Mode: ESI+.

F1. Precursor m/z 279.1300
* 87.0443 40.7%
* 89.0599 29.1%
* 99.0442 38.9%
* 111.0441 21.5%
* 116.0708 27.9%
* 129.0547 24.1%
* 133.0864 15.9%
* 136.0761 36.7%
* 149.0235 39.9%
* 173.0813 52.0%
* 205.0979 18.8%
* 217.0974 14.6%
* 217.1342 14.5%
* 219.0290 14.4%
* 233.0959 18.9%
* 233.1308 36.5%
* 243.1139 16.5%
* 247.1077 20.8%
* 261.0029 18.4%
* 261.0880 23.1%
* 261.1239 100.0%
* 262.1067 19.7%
By mass alone: 136.0761 C8H10NO+, 129.0547 C6H9O3+, 116.0708 C5H10NO2+, 111.0441 C6H7O2+, 99.0442 C5H7O2+, 89.0599 C4H9O2+, 87.0443 C4H7O2+. Commonly read as 136.0761 (tyrosine immonium), 89.0599 (polyethylene glycol unit), though other structures fit. No formula scored well. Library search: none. It comes off at 132 s.

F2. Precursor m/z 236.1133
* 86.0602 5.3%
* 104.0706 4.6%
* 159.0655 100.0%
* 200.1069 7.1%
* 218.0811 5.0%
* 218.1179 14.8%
Likely triacetin, CC(=O)OCC(COC(C)=O)OC(C)=O (C9H14O6, [M+NH4]+). It comes off at 131 s.
Peaks:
159.0655 = C7H11O4+ loss of C2H7NO2
Candidates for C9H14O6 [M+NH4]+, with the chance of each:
triacetin, CC(=O)OCC(COC(C)=O)OC(C)=O: 82%
1,1-diacetyloxypropan-2-yl acetate, CC(=O)OC(C)C(OC(C)=O)OC(C)=O: 4%
not listed: 14%

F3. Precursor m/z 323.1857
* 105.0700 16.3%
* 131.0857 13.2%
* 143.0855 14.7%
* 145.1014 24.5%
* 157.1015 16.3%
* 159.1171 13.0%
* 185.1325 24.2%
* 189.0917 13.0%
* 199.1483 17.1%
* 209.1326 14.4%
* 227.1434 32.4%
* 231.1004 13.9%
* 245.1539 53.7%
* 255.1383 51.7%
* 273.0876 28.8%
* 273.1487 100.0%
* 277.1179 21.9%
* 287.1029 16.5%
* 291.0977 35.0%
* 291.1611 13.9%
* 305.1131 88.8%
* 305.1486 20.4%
Ion C18H27O5+, likely [M+H]+ of C18H26O5; structure open. It comes off at 132 s.
Peaks:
105.0700 = C8H9+
143.0855 = C11H11+ loss of C7H16O5
157.1015 = C12H13+ loss of C6H14O5
159.1171 = C12H15+ loss of C6H12O5
185.1325 = C14H17+ loss of C4H10O5
189.0917 = C12H13O2+ loss of C6H14O3
199.1483 = C15H19+ loss of C3H8O5
209.1326 = C16H17+ loss of C2H10O5
227.1434 = C16H19O+ loss of C2H8O4
245.1539 = C16H21O2+ loss of C2H6O3
255.1383 = C17H19O2+ loss of CH8O3
273.1487 = C17H21O3+ loss of CH6O2

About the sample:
Source given for the study: environmental samples
Instrument: Q Exactive
Study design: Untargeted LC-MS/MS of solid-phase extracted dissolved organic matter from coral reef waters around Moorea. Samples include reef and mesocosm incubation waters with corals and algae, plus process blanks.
Extract: solid-phase extraction (PPL)
Material: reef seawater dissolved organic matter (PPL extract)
Setting: coral reef, Moorea
Title: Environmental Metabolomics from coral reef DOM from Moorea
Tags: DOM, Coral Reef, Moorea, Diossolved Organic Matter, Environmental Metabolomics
